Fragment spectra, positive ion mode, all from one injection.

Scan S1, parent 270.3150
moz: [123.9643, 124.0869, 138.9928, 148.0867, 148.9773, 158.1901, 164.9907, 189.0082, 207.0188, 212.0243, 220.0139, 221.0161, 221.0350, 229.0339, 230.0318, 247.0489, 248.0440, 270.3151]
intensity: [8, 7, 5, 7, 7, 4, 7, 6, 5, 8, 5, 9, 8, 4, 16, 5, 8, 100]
Tentative composition C18H40N+. Retention time: 5.9 min.

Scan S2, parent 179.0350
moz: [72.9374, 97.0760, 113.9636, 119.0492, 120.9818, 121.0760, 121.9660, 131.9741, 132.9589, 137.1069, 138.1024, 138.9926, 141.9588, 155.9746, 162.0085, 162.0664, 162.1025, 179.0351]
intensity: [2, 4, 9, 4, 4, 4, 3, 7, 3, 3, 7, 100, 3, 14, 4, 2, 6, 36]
Probably not a sample metabolite as such: iron adduct ion, FeC3H13N3O2+. Retention time: 5.9 min.

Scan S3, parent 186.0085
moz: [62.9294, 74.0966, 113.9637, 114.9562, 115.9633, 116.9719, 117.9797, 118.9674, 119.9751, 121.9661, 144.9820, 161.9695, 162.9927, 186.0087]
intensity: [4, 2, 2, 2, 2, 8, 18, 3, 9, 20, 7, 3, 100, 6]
Reads as inorganic or metal-containing ion. Retention time: 5.9 min.

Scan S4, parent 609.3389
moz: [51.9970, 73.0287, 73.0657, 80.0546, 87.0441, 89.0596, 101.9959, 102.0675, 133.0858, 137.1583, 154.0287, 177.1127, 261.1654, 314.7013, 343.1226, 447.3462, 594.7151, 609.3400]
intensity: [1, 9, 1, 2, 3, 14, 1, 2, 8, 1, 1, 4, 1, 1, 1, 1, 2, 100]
Tentatively Cc1cc(CCC(=O)OCCOCCOCCOC(=O)CCc2cc(C)c(O)c(C(C)(C)C)c2)cc(C(C)(C)C)c1O (C34H50O8, [M+Na]+). Class: Benzene and substituted derivatives. This ion alone may not settle the call. Retention time: 6.0 min.
Annotated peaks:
  73.0287: C3H5O2+
  73.0657: C4H9O+
  87.0441: C4H7O2+
  609.3400: precursor

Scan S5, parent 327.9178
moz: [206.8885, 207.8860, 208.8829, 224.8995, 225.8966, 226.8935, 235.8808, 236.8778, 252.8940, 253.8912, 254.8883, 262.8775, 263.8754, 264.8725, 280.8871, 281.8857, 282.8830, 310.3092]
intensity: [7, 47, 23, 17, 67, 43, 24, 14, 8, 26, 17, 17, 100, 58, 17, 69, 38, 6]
Reads as inorganic or metal-containing ion. Retention time: 6.0 min.

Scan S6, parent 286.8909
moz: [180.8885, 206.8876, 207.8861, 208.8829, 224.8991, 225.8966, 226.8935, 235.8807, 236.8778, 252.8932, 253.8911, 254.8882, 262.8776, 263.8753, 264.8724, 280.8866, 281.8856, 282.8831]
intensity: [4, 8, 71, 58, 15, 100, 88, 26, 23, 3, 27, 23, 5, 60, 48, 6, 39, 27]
Reads as inorganic or metal-containing ion. Retention time: 6.0 min.

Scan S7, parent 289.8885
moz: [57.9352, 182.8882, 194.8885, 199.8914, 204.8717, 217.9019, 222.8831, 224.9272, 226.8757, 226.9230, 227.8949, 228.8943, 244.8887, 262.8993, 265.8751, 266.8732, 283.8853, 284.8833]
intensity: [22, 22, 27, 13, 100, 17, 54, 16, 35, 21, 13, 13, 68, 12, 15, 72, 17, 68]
Reads as inorganic or metal-containing ion. Retention time: 6.0 min.

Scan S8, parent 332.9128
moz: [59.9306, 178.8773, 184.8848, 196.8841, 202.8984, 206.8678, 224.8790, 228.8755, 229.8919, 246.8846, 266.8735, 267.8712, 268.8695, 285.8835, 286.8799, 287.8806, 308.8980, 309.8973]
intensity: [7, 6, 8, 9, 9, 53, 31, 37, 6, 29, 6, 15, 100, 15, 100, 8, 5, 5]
Reads as inorganic or metal-containing ion. Retention time: 6.0 min.

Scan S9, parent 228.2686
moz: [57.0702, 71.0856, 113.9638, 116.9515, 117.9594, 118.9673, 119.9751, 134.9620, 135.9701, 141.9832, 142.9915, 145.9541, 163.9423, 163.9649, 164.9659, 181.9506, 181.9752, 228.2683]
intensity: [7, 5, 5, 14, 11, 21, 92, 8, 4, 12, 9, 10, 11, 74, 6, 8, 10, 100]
Tentative composition C15H34N+. This spectrum alone may not be enough to confirm it. Much of the strong signal is not assigned to this ion. Retention time: 6.0 min.

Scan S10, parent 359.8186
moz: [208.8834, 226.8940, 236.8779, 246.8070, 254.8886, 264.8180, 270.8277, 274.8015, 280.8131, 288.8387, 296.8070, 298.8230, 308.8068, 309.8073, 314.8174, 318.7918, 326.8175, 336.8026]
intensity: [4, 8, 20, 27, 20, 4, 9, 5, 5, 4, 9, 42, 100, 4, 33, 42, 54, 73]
Reads as inorganic or metal-containing ion. Retention time: 6.0 min.

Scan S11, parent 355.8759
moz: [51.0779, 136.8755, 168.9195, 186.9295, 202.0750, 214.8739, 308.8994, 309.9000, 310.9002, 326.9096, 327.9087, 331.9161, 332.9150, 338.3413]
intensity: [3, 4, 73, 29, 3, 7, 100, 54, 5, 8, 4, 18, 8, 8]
Reads as inorganic or metal-containing ion. Retention time: 6.0 min.

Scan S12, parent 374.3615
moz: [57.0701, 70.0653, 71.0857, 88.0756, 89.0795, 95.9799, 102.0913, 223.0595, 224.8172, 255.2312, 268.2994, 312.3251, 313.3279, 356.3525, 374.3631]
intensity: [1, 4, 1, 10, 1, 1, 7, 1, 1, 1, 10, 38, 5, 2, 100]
Tentatively 2-[hexadecyl-[2-(2-hydroxyethoxy)ethyl]amino]ethanol, CCCCCCCCCCCCCCCCN(CCO)CCOCCO or a related isomer (C22H47NO3, [M+H]+). Retention time: 6.1 min.
Structure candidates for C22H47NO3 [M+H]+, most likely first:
  2-[hexadecyl-[2-(2-hydroxyethoxy)ethyl]amino]ethanol, CCCCCCCCCCCCCCCCN(CCO)CCOCCO, p=0.60
  other, p=0.40
Annotated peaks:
  70.0653: C4H8N+
  88.0756: C4H10NO+
  102.0913: C5H12NO+
  268.2994: C18H38N+
  312.3251: C20H42NO+ (C2H6O2 lost)
  356.3525: C22H46NO2+ (H2O lost)
  374.3631: precursor

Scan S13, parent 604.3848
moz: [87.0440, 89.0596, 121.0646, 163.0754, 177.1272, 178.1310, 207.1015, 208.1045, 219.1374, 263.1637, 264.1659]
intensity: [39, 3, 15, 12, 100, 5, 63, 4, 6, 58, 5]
Tentatively Cc1cc(CCC(=O)OCCOCCOCCOC(=O)CCc2cc(C)c(O)c(C(C)(C)C)c2)cc(C(C)(C)C)c1O (C34H50O8, [M+NH4]+). Class: Benzene and substituted derivatives. Retention time: 6.1 min.
Structure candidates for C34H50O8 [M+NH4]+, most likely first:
  Cc1cc(CCC(=O)OCCOCCOCCOC(=O)CCc2cc(C)c(O)c(C(C)(C)C)c2)cc(C(C)(C)C)c1O, p=0.62
  other, p=0.38
Annotated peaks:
  87.0440: C4H7O2+
  121.0646: C8H9O+
  163.0754: C10H11O2+
  177.1272: C12H17O+
  207.1015: C12H15O3+
  219.1374: C14H19O2+
  263.1637: C16H23O3+

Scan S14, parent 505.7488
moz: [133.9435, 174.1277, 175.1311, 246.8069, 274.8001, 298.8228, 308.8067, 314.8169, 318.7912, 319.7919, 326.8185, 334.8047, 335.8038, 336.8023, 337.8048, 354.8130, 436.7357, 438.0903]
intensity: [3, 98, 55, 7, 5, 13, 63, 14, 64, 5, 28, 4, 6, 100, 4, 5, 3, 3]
Reads as inorganic or metal-containing ion. Retention time: 6.1 min.

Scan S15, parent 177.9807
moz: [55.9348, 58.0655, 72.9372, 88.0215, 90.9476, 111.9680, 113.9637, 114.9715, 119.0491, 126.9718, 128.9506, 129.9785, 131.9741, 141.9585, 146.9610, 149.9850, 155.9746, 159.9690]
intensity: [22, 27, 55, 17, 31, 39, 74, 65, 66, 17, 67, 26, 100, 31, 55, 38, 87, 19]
Reads as inorganic or metal-containing ion. Retention time: 6.1 min.

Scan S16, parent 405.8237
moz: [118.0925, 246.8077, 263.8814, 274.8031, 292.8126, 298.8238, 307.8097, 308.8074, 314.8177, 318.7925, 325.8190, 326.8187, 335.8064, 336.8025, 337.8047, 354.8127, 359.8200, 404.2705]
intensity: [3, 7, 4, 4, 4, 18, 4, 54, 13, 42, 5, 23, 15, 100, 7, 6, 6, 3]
Reads as inorganic or metal-containing ion. Retention time: 6.1 min.

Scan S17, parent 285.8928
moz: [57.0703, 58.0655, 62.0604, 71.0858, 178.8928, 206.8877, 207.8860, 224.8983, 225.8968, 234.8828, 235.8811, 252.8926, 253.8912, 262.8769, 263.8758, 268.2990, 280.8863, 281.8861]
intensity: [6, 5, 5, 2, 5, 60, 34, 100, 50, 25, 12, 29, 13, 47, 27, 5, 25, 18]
Reads as inorganic or metal-containing ion. Retention time: 6.1 min.

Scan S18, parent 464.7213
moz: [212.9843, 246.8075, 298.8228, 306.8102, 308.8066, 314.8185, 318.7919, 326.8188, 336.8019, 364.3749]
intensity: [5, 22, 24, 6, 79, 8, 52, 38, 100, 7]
Reads as inorganic or metal-containing ion. Retention time: 6.1 min.

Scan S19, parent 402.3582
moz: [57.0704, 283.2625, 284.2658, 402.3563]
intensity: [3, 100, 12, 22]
Tentative composition C23H48NO4+. Retention time: 6.1 min.
Annotated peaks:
  283.2625: C18H35O2+
  402.3563: precursor

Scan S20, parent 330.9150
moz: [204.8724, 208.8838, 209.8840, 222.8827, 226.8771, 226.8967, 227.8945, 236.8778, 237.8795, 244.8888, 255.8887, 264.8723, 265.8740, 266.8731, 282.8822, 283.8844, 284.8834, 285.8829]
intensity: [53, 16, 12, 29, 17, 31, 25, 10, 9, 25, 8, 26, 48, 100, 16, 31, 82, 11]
Reads as inorganic or metal-containing ion. Retention time: 6.2 min.

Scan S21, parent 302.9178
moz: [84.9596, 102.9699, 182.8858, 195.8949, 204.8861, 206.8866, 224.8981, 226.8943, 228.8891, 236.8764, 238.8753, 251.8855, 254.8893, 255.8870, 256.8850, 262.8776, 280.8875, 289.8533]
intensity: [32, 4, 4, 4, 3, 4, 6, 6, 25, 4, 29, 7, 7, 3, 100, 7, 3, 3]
Reads as inorganic or metal-containing ion. Retention time: 6.2 min.

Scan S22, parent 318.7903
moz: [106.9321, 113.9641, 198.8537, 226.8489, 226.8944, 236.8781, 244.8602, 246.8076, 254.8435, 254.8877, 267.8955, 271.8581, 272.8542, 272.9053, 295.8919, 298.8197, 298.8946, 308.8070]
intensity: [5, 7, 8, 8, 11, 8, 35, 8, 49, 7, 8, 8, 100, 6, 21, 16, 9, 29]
Reads as inorganic or metal-containing ion. Retention time: 6.2 min.

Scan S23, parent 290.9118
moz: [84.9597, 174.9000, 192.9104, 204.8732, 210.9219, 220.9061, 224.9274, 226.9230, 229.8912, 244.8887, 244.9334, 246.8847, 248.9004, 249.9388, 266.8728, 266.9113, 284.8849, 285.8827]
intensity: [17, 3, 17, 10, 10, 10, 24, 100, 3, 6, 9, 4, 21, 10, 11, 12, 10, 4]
Reads as inorganic or metal-containing ion. Retention time: 6.3 min.

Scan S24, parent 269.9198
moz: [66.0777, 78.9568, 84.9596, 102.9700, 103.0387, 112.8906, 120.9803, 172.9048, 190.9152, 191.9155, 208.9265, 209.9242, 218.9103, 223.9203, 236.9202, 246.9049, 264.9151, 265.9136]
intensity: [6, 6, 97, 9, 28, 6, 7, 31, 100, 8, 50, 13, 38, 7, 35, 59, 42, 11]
Reads as inorganic or metal-containing ion. Retention time: 6.3 min.

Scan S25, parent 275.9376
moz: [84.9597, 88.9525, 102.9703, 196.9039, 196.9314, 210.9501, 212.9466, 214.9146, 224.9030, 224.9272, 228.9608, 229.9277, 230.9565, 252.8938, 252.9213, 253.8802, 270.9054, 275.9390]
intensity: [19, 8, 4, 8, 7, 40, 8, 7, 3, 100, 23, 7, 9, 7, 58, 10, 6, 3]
Tentative composition C10H5Cl3NO2+. Much of the strong signal is not assigned to this ion. Retention time: 6.3 min.

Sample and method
MS platform: Q Exactive
Method: Kinetex 2.6 um C18
Run type: blank
Project: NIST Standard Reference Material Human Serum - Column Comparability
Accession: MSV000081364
